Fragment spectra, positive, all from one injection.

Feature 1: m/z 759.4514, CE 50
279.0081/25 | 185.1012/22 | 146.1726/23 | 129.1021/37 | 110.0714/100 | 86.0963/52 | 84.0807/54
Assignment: By mass alone: 129.1021 C6H13N2O+, 110.0714 C5H8N3+, 86.0963 C5H12N+, 84.0807 C5H10N+. Formula: undetermined. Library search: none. The spectrum may be mixed. RT 12.8 min.

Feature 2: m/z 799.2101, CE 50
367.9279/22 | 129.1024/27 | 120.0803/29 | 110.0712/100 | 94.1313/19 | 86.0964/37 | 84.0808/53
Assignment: By mass alone: 129.1024 C6H13N2O+, 120.0803 C8H10N+, 110.0712 C5H8N3+, 86.0964 C5H12N+, 84.0808 C5H10N+. Formula: undetermined. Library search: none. The spectrum may be mixed. RT 12.8 min.

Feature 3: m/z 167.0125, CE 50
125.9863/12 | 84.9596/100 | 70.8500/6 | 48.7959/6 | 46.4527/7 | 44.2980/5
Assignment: Likely inorganic or metal-containing ion. This scan alone may not settle the call. RT 12.8 min.

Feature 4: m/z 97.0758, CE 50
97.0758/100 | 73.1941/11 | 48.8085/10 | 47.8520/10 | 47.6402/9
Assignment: The ion is C5H9N2+. This scan alone may not settle the call. RT 12.8 min.

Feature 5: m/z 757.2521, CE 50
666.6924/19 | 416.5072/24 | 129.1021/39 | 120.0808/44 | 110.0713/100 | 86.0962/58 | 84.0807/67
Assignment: By mass alone: 129.1021 C6H13N2O+, 120.0808 C8H10N+, 110.0713 C5H8N3+, 86.0962 C5H12N+, 84.0807 C5H10N+. Ranked ion formulas (unconfirmed): C28H46N4O18P+ 0.15; C39H41N4O10S+ 0.10. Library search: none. The spectrum may be mixed. RT 12.8 min.

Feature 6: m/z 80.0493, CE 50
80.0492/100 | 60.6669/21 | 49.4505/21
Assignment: The ion is C5H6N+. Possibly formed in the source. RT 12.8 min.

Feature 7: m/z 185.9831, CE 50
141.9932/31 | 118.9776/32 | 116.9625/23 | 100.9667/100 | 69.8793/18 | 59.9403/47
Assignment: Likely inorganic or metal-containing ion. RT 12.8 min.

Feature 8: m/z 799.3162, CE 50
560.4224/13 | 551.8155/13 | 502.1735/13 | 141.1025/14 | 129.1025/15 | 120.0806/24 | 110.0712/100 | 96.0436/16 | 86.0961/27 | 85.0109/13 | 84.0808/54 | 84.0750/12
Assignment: By mass alone: 141.1025 C7H13N2O+, 129.1025 C6H13N2O+, 120.0806 C8H10N+, 110.0712 C5H8N3+, 86.0961 C5H12N+, 84.0808 C5H10N+. Formula: undetermined. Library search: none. The spectrum may be mixed. RT 12.8 min.

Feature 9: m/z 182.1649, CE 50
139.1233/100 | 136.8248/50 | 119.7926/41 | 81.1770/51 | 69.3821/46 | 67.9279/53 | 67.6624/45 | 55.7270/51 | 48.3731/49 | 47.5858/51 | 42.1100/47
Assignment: Likely formula C10H19N3 ([M+H]+, ion C10H20N3+). Some main peaks are unassigned, so the spectrum may be mixed. RT 12.8 min.

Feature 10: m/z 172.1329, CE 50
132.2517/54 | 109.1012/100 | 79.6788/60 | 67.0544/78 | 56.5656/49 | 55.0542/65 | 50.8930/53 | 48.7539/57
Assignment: The ion is C9H18NO2+. Some main peaks are unassigned, so the spectrum may be mixed. RT 12.8 min.

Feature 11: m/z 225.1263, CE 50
225.1266/28 C8H21N2O3S+ (precursor) | 168.0688/58 C5H14NO3S+ loss of C3H7N | 91.1325/18 | 84.3634/16 | 58.0651/100 C3H8N+
Assignment: The ion is C8H21N2O3S+. Likely class: Organic sulfonic acids and derivatives. RT 12.9 min.
Possible structures for C8H21N2O3S [M]+ (probability): 0.30 3-aminopropyl-dimethyl-(3-sulfopropyl)azanium, C[N+](C)(CCCN)CCCS(=O)(=O)O | 0.70 none of these

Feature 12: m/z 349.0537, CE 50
149.2266/8 | 137.0457/100 C5H5N4O+ | 77.6163/8 | 54.5461/8 | 54.4272/8 | 51.8709/8
Assignment: [M+H]+ of C10H13N4O8P; best candidate, uncertain: Inosine-5'-monophosphate, O=c1nc[nH]c2c1ncn2C1OC(COP(=O)(O)O)C(O)C1O. This scan alone may not settle the call. RT 12.9 min.
Possible structures for C10H13N4O8P [M+H]+ (probability): 0.56 Inosine-5'-monophosphate, O=c1nc[nH]c2c1ncn2C1OC(COP(=O)(O)O)C(O)C1O | 0.06 Inosine 2'-phosphate, O=c1nc[nH]c2c1ncn2C1OC(CO)C(O)C1OP(=O)(O)O | 0.05 inosine 3'-monophosphate, O=P(O)(O)OC1C(CO)OC(n2cnc3c(O)ncnc32)C1O | 0.33 none of these

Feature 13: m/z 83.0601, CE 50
83.0603/36 C4H7N2+ (precursor) | 79.6899/3 | 78.6227/3 | 70.3273/3 | 58.6513/3 | 58.5763/4 | 49.8185/4 | 42.0338/100 C2H4N+ loss of C2H3N
Assignment: The ion is C4H7N2+. This scan alone may not settle the call. RT 12.9 min.

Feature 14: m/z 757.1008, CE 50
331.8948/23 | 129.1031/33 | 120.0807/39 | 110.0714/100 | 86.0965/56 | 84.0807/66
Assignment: By mass alone: 120.0807 C8H10N+, 110.0714 C5H8N3+, 86.0965 C5H12N+, 84.0807 C5H10N+. Formula: undetermined. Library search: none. The spectrum may be mixed. RT 12.9 min.

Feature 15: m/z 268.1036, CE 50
159.8740/14 | 153.8328/18 | 144.0588/14 | 136.0617/100 C5H6N5+ | 112.0498/13 C4H6N3O+ | 103.9454/18
Assignment: Tentative composition C10H14N5O4+. RT 12.9 min.
Possible structures for C10H13N5O4 [M+H]+ (probability): 0.06 2-(hydroxymethyl)-5-(2-imino-1H-purin-9-yl)oxolane-3,4-diol, N=c1nc2c(c[nH]1)ncn2C1OC(CO)C(O)C1O | 0.04 2-(6-aminopurin-9-yl)oxane-3,4,5-triol, Nc1ncnc2c1ncn2C1OCC(O)C(O)C1O | 0.04 Adenosine, Nc1ncnc2c1ncn2C1OC(CO)C(O)C1O | 0.03 COC(=O)C(O)CC(O)n1cnc2c(N)ncnc21 (in silico) | 0.83 none of these

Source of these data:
Sample origin: Homo sapiens (uninfected)
Instrument: Thermo Orbitrap Exploris 240
Run details: material: red blood cells; health: uninfected; time: 12 h; treatment: vehicle (DMSO); chromatography: HILIC; Atlantis Premier BEH Z-HILIC (100 x 2.1mm, 1.7um)
Dataset: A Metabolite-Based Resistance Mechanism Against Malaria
